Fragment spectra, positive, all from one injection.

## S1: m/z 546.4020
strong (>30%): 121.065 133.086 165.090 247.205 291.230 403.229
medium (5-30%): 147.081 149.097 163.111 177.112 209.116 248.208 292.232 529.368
[M+NH4]+ of C29H52O8; a weak lead is CCCCCCCCCc1ccc(OCCOCCOCCOCCOCCOCCOCCO)cc1 or something close to it. Likely class: Benzene and substituted derivatives. RT 493 s.
Peaks: 529.368 C29H53O8+ | 403.229 C20H35O8+ | 291.230 C19H31O2+ | 247.205 C17H27O+ | 209.116 C12H17O3+ | 165.090 C10H13O2+ | 163.111 C11H15O+ | 149.097 C10H13O+ | 147.081 C10H11O+ | 121.065 C8H9O+
Ranked candidates for C29H52O8 [M+NH4]+: CCCCCCCCCc1ccc(OCCOCCOCCOCCOCCOCCOCCO)cc1: 21% | CCCCCCC(C)(C)c1ccc(OCCOCCOCCOCCOCCOCCOCCO)cc1: 18% | other: 61%

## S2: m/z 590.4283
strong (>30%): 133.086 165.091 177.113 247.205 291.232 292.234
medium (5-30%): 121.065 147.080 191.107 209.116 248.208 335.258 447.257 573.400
[M+NH4]+ of C31H56O9; a weak lead is CCCCCCCCCc1ccc(OCCOCCOCCOCCOCCOCCOCCOCCO)cc1 or something close to it. Likely class: Benzene and substituted derivatives. RT 491 s.
Peaks: 573.400 C31H57O9+ | 447.257 C22H39O9+ | 291.232 C19H31O2+ | 247.205 C17H27O+ | 209.116 C12H17O3+ | 191.107 C12H15O2+ | 165.091 C10H13O2+ | 147.080 C10H11O+ | 121.065 C8H9O+
Ranked candidates for C31H56O9 [M+NH4]+: CCCCCCC(C)(C)c1ccc(OCCOCCOCCOCCOCCOCCOCCOCCO)cc1: 19% | CCCCCCCCCc1ccc(OCCOCCOCCOCCOCCOCCOCCOCCO)cc1: 19% | other: 62%

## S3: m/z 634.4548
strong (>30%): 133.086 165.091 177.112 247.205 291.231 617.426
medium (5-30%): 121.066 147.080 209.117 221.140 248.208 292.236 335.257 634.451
Tentatively Nonoxynol-9, CCCCCCCCCc1ccc(OCCOCCOCCOCCOCCOCCOCCOCCOCCO)cc1 (C33H60O10, [M+NH4]+). RT 489 s.
Peaks: 634.451 C33H64NO10+ (precursor) | 617.426 C33H61O10+ | 335.257 C21H35O3+ | 291.231 C19H31O2+ | 247.205 C17H27O+ | 221.140 C10H21O5+ | 209.117 C12H17O3+ | 165.091 C10H13O2+ | 147.080 C10H11O+ | 121.066 C8H9O+
Ranked candidates for C33H60O10 [M+NH4]+: Nonoxynol-9, CCCCCCCCCc1ccc(OCCOCCOCCOCCOCCOCCOCCOCCOCCO)cc1: 53% | CCC(C)CCC(CC)c1ccc(OCCOCCOCCOCCOCCOCCOCCOCCOCCO)cc1: 7% | CCC(C)CC(C)(CC)c1ccc(OCCOCCOCCOCCOCCOCCOCCOCCOCCO)cc1: 6% | CCCCCCC(C)(C)c1ccc(OCCOCCOCCOCCOCCOCCOCCOCCOCCO)cc1: 5% | other: 29%

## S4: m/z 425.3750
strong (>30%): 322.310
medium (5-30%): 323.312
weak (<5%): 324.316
[M+H]+ of C25H48N2O3; a weak lead is CCCCCCCCC=CCCCCCCCC(=O)NCCC[N+](C)(C)CC(=O)[O-] or something close to it. RT 466 s.
Peaks: 322.310 C21H40NO+
Ranked candidates for C25H48N2O3 [M+H]+: CCCCCCCCC=CCCCCCCCC(=O)NCCC[N+](C)(C)CC(=O)[O-]: 69% | other: 31%

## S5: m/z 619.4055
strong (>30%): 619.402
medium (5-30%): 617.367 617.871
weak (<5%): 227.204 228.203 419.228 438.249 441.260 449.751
Ion formula probably C30H60NaO11+. A better scan would help confirm this. RT 481 s.

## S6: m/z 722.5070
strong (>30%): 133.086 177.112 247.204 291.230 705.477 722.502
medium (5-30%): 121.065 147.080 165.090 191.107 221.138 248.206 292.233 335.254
[M+NH4]+ of C37H68O12; a weak lead is CCCCCCCCCc1ccc(OCCOCCOCCOCCOCCOCCOCCOCCOCCOCCOCCO)cc1 or something close to it. Likely class: Phenol ethers. RT 487 s.
Peaks: 705.477 C37H69O12+ | 335.254 C21H35O3+ | 291.230 C19H31O2+ | 247.204 C17H27O+ | 221.138 C10H21O5+ | 191.107 C12H15O2+ | 165.090 C10H13O2+ | 147.080 C10H11O+ | 121.065 C8H9O+
Ranked candidates for C37H68O12 [M+NH4]+: CCCCCCCCCc1ccc(OCCOCCOCCOCCOCCOCCOCCOCCOCCOCCOCCO)cc1: 39% | CCCCCCC(C)(C)c1ccc(OCCOCCOCCOCCOCCOCCOCCOCCOCCOCCOCCO)cc1: 5% | CCC(C)CCC(CC)c1ccc(OCCOCCOCCOCCOCCOCCOCCOCCOCCOCCOCCO)cc1: 5% | CCCCCC(C)(CC)c1ccc(OCCOCCOCCOCCOCCOCCOCCOCCOCCOCCOCCO)cc1: 4% | other: 47%

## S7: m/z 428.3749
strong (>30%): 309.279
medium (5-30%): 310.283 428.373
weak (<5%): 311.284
[M]+ of C25H50NO4; a weak lead is CCCCCCCCC=CCCCCCCCC(=O)OCC[N+](C)(CCO)CCO or something close to it. RT 490 s.
Peaks: 428.373 C25H50NO4+ (precursor) | 309.279 C20H37O2+
Ranked candidates for C25H50NO4 [M]+: CCCCCCCCC=CCCCCCCCC(=O)OCC[N+](C)(CCO)CCO: 59% | other: 41%

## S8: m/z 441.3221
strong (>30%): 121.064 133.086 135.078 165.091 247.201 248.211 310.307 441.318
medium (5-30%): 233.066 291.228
Tentatively CCCCCCCCCc1ccc(OCCOCCOCCOCCOCCO)cc1 (C25H44O6, [M+H]+). RT 496 s.
Peaks: 441.318 C25H45O6+ (precursor) | 291.228 C19H31O2+ | 165.091 C10H13O2+ | 121.064 C8H9O+
Ranked candidates for C25H44O6 [M+H]+: CCCCCCCCCc1ccc(OCCOCCOCCOCCOCCO)cc1: 54% | other: 46%

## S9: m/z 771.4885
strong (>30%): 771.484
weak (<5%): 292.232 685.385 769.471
Ion formula probably C39H72NaO13+. This ion alone may not settle the call. RT 483 s.

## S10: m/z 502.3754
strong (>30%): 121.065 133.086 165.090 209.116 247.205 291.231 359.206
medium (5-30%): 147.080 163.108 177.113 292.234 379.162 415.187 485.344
[M+NH4]+ of C27H48O7; a weak lead is CCCCCCCCCc1ccc(OCCOCCOCCOCCOCCOCCO)cc1 or something close to it. Likely class: Benzene and substituted derivatives. RT 495 s.
Peaks: 485.344 C27H49O7+ | 359.206 C18H31O7+ | 247.205 C17H27O+ | 209.116 C12H17O3+ | 165.090 C10H13O2+ | 147.080 C10H11O+ | 121.065 C8H9O+
Ranked candidates for C27H48O7 [M+NH4]+: CCCCCCCCCc1ccc(OCCOCCOCCOCCOCCOCCO)cc1: 37% | CCCCCCC(C)(C)c1ccc(OCCOCCOCCOCCOCCOCCO)cc1: 29% | CCC(C)CCC(CC)c1ccc(OCCOCCOCCOCCOCCOCCO)cc1: 4% | other: 30%

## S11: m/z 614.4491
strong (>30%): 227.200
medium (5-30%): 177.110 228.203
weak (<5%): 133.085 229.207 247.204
[M+NH4]+ of C30H60O11; a weak lead is CCCCCCCCCCCC(=O)OCCOCCOCCOCCOCCOCCOCCOCCOCCO or something close to it. Likely class: Fatty Acyls. RT 481 s.
Peaks: 247.204 C17H27O+ | 227.200 C14H27O2+
Ranked candidates for C30H60O11 [M+NH4]+: CCCCCCCCCCCC(=O)OCCOCCOCCOCCOCCOCCOCCOCCOCCO: 69% | other: 31%

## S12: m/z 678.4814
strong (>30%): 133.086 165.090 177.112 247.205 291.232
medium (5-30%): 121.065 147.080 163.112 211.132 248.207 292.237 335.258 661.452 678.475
[M+NH4]+ of C35H64O11; a weak lead is CCCCCCCCCc1ccc(OCCOCCOCCOCCOCCOCCOCCOCCOCCOCCO)cc1 or something close to it. RT 489 s.
Peaks: 678.475 C35H68NO11+ (precursor) | 661.452 C35H65O11+ | 335.258 C21H35O3+ | 291.232 C19H31O2+ | 247.205 C17H27O+ | 211.132 C12H19O3+ | 165.090 C10H13O2+ | 163.112 C11H15O+ | 147.080 C10H11O+ | 121.065 C8H9O+
Ranked candidates for C35H64O11 [M+NH4]+: CCCCCCCCCc1ccc(OCCOCCOCCOCCOCCOCCOCCOCCOCCOCCO)cc1: 27% | CCCCCCC(C)(C)c1ccc(OCCOCCOCCOCCOCCOCCOCCOCCOCCOCCO)cc1: 16% | CC(C)CC(C)CC(C)c1ccc(OCCOCCOCCOCCOCCOCCOCCOCCOCCOCCO)cc1: 4% | other: 53%

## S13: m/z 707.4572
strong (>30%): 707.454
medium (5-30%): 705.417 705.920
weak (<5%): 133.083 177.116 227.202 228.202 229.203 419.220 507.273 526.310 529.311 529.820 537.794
Ion formula probably C34H68NaO13+. A better scan would help confirm this. RT 478 s.

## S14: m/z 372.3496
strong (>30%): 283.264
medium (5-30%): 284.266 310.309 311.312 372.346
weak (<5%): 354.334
Ion C22H46NO3+, likely [M+H]+ of C22H45NO3; structure open. RT 486 s.
Peaks: 372.346 C22H46NO3+ (precursor) | 310.309 C20H40NO+ | 283.264 C18H35O2+
Ranked candidates for C22H46NO3 [M]+: 2-hexadecanoyloxyethyl-(2-hydroxyethyl)-dimethylazanium, CCCCCCCCCCCCCCCC(=O)OCC[N+](C)(C)CCO: 11% | other: 89%

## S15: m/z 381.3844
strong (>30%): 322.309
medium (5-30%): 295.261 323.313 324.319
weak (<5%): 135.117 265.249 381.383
Ion C24H49N2O+, likely [M]+ of C24H49N2O; structure open. Likely class: Fatty Acyls. RT 479 s.
Peaks: 381.383 C24H49N2O+ (precursor) | 322.309 C21H40NO+
Ranked candidates for C24H49N2O [M]+: trimethyl-[3-[[(Z)-octadec-9-enoyl]amino]propyl]azanium, CCCCCCCCC=CCCCCCCCC(=O)NCCC[N+](C)(C)C: 28% | other: 72%

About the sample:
Organism listed for the study: Homo sapiens
MS platform: maXis
Preparation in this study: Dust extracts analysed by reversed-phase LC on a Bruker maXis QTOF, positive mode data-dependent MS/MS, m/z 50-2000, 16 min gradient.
This injection: material: child mattress dust; health: no asthma
Project: Mattress Dust
Tags: asthma
Accession: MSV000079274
